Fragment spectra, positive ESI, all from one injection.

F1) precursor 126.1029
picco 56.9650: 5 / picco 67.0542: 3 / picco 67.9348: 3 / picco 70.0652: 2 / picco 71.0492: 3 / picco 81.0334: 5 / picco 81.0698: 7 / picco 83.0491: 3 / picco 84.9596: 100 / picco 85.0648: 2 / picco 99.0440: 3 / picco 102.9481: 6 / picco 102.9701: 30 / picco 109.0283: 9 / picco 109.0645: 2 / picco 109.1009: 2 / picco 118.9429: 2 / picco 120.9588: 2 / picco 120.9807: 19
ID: By mass alone: 81.0698 C6H9+. Elutes at 0.2 min.

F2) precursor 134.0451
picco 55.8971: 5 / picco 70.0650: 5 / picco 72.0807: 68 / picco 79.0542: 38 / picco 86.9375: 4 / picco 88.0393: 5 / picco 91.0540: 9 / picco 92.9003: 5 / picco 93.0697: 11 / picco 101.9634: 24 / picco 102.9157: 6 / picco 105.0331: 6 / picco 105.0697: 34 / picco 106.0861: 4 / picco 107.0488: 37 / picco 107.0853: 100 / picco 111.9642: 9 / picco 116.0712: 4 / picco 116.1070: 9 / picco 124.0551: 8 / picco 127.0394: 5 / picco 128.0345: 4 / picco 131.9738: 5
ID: Ion formula probably C4H8NO4+. A better scan would help confirm this. Much of the strong signal is not assigned to this ion. Elutes at 0.2 min.

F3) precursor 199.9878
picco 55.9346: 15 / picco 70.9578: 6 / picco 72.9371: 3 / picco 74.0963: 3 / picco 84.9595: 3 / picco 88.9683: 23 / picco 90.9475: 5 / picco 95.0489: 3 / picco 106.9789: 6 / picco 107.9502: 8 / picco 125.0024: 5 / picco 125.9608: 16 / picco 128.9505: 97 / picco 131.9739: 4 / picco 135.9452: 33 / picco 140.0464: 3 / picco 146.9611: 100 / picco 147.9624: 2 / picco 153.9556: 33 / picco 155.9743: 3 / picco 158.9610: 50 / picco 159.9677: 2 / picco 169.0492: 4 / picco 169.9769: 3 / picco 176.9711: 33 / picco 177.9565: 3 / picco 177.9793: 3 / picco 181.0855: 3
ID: Likely inorganic or metal-containing ion. Elutes at 0.2 min.

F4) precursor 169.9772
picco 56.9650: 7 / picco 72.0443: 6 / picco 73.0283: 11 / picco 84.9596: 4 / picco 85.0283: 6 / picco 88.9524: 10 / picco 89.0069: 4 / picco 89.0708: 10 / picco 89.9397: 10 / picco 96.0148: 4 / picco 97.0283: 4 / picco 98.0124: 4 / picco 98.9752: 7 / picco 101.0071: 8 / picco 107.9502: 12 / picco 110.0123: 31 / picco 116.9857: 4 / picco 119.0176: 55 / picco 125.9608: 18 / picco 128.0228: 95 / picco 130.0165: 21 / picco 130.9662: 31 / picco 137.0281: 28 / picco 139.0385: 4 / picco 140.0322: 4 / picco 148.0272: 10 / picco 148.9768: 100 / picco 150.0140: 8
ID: Likely inorganic or metal-containing ion. A better scan would help confirm this. Elutes at 0.2 min.

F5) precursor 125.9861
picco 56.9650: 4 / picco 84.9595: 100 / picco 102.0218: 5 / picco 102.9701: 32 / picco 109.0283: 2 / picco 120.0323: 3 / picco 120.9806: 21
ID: Probably not a sample metabolite as such: calcium adduct ion, CaC3H4NO2+. Elutes at 0.2 min.

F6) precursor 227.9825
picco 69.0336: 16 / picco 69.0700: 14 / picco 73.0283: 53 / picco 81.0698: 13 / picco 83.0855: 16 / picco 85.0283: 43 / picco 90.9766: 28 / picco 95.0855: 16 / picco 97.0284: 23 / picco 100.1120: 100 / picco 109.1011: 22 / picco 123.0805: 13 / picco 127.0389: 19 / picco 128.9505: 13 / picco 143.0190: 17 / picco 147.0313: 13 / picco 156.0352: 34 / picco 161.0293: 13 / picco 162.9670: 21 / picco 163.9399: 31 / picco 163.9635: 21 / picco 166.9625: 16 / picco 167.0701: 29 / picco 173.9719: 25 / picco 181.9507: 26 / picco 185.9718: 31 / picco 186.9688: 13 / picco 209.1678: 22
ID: Likely inorganic or metal-containing ion. A better scan would help confirm this. Elutes at 0.2 min.

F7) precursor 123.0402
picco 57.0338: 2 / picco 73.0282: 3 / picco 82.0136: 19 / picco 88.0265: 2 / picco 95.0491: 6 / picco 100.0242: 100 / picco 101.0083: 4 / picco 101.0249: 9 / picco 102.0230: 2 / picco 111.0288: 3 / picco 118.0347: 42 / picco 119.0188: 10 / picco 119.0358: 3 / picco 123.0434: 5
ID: Probably not a sample metabolite as such: magnesium adduct ion, MgC4H7N2O+. Elutes at 0.2 min.

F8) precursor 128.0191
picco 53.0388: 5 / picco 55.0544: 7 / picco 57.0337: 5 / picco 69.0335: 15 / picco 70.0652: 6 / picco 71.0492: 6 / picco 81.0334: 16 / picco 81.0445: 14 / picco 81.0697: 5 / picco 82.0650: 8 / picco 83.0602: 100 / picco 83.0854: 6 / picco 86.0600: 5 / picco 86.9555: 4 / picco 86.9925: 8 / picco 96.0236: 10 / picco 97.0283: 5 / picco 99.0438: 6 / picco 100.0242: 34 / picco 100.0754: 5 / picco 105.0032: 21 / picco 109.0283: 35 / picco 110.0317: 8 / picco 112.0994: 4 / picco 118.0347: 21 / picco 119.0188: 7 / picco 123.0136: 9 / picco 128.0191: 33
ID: Precursor loses CO to 100.0242. Elutes at 0.2 min.

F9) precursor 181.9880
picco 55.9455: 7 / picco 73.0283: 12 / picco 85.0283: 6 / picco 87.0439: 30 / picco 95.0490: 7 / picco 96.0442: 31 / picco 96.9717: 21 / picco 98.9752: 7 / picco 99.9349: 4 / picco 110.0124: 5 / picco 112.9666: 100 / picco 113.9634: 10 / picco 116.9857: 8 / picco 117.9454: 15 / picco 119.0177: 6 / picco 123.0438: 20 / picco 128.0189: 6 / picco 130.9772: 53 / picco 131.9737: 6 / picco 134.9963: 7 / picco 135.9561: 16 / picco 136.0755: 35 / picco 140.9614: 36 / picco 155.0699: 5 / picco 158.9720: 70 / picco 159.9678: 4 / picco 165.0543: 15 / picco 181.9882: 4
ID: Likely inorganic or metal-containing ion. A better scan would help confirm this. Elutes at 0.3 min.

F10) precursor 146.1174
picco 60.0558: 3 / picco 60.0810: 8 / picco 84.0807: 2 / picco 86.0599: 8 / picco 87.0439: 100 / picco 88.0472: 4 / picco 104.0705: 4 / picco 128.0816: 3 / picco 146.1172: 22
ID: Tentatively Deoxycarnitine, C[N+](C)(C)CCCC(=O)O (C7H16NO2, [M]+). Elutes at 0.3 min.
Candidates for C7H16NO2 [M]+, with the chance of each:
Deoxycarnitine, C[N+](C)(C)CCCC(=O)O (0.65)
Acetylcholine, CC(=O)OCC[N+](C)(C)C (0.16)
not listed (0.19)
Annotated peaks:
m/z 146.1172 C7H16NO2+ precursor
m/z 104.0705 C4H10NO2+ (loss of C3H6)
m/z 87.0439 C4H7O2+ (loss of C3H9N)
m/z 86.0599 C4H8NO+ (loss of C3H8O)
m/z 60.0810 C3H10N+ (loss of C4H6O2)

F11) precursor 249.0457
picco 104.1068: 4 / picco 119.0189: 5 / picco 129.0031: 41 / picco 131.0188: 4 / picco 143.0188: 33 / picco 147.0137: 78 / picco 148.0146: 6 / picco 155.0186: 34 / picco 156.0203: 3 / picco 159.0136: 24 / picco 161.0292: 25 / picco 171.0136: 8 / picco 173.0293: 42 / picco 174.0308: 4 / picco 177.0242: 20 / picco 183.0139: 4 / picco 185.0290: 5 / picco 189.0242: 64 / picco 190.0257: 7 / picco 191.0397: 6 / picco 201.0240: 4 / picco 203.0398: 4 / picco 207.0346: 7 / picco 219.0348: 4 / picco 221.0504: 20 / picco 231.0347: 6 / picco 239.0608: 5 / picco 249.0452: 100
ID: Precursor loses CO to 221.0504, C2H4O2 to 189.0242. Elutes at 0.3 min.

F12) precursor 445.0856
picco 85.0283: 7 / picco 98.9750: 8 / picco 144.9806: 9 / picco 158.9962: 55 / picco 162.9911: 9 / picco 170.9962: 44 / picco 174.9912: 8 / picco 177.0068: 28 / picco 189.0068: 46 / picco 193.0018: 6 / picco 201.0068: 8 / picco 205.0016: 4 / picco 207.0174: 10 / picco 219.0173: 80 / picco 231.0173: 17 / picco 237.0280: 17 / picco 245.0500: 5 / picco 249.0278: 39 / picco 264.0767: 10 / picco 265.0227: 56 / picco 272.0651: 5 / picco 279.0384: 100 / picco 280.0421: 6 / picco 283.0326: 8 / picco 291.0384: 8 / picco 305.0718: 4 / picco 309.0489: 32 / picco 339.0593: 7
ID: Ranked ion formulas (unconfirmed): C19H22N2NaO5S2+ (score 0.16, explains 100%). Precursor loses C6H12O6 to 265.0227. By mass alone: 85.0283 C4H5O2+. Elutes at 0.3 min.

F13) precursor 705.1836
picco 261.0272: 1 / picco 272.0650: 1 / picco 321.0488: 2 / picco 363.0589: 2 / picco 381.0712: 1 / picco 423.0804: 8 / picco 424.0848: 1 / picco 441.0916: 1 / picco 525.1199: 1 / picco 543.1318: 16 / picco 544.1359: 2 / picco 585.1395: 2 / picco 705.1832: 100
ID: Ion formula probably C27H38NaO20+. A better scan would help confirm this. Elutes at 0.3 min.
Annotated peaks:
m/z 705.1832 C27H38NaO20+ precursor
m/z 543.1318 C21H28NaO15+ (loss of C6H10O5)

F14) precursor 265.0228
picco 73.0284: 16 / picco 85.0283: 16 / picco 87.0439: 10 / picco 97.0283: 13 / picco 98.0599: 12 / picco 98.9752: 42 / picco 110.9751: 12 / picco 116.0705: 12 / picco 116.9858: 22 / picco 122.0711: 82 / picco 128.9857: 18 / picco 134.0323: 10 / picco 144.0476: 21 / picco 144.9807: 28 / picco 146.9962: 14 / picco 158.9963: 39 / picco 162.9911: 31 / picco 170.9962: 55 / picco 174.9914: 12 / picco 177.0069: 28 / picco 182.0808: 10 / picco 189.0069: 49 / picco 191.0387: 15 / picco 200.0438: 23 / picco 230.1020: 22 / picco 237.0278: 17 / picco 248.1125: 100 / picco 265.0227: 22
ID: Probably not a sample metabolite as such: calcium adduct ion, CaC7H13O8+. A better scan would help confirm this. Elutes at 0.3 min.

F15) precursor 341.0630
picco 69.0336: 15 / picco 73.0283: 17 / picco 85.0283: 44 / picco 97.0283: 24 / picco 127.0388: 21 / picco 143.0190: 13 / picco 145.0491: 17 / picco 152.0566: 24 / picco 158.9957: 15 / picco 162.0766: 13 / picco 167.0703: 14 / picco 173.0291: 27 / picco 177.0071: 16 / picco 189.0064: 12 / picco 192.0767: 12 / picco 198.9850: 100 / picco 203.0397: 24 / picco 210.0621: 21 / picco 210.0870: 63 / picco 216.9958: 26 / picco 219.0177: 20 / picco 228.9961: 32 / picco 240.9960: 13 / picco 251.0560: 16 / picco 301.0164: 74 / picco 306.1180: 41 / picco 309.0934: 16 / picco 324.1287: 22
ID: By mass alone: 167.0703 C9H11O3+, 127.0388 C6H7O3+, 97.0283 C5H5O2+, 85.0283 C4H5O2+, 73.0283 C3H5O2+, 69.0336 C4H5O+. Elutes at 0.3 min.

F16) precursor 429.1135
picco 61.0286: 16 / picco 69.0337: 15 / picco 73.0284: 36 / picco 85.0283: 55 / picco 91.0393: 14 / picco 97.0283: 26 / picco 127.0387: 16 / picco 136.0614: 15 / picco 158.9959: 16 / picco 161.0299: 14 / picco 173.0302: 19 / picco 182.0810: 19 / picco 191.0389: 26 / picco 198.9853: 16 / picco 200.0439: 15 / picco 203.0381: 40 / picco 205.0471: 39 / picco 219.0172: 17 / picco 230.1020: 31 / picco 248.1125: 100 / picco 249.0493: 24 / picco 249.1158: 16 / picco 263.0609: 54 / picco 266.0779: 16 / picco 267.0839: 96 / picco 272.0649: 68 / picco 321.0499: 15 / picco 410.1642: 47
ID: Precursor loses C6H12O6 to 249.0493. By mass alone: 136.0614 C5H6N5+, 127.0387 C6H7O3+, 97.0283 C5H5O2+, 91.0393 C3H7O3+, 85.0283 C4H5O2+, 73.0284 C3H5O2+, 69.0337 C4H5O+, 61.0286 C2H5O2+. Commonly read as 136.0614 (protonated adenine), though other structures fit. Elutes at 0.3 min.

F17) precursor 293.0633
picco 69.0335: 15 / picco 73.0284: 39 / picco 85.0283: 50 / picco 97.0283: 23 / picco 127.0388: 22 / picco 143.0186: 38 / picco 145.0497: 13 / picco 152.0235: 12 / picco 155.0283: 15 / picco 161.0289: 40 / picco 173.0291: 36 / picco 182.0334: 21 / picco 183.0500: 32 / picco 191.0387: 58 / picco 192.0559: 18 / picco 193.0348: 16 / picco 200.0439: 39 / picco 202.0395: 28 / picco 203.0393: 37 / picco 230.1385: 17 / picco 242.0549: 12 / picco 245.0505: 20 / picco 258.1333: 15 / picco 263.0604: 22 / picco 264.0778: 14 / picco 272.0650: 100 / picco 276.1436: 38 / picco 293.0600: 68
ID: By mass alone: 145.0497 C6H9O4+, 127.0388 C6H7O3+, 97.0283 C5H5O2+, 85.0283 C4H5O2+, 73.0284 C3H5O2+, 69.0335 C4H5O+. Elutes at 0.3 min.

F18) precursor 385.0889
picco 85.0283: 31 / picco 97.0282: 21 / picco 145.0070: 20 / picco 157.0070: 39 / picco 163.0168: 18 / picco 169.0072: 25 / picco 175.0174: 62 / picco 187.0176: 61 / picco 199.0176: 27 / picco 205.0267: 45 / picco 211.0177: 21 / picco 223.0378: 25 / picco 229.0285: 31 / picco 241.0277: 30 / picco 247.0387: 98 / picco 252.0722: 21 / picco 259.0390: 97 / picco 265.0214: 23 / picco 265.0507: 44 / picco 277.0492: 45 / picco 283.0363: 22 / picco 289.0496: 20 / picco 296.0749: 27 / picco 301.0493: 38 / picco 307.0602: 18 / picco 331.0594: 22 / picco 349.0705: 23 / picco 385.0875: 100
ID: Precursor loses C6H12O6 to 205.0267. By mass alone: 97.0282 C5H5O2+, 85.0283 C4H5O2+. Elutes at 0.3 min.

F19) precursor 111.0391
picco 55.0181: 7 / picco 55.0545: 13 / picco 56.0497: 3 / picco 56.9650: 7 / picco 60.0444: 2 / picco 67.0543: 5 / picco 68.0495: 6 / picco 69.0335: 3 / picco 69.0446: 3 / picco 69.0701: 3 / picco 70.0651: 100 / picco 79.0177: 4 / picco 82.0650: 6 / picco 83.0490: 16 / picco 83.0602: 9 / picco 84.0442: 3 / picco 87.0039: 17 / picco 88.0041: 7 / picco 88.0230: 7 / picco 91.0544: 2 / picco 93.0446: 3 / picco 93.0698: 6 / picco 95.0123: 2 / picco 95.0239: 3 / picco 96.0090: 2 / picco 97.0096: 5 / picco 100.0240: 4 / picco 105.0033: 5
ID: No annotation. Elutes at 0.3 min.

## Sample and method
Mass spectrometer: Q Exactive
Sample: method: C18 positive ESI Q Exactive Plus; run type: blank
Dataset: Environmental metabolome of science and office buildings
Tags: built environment
Accession: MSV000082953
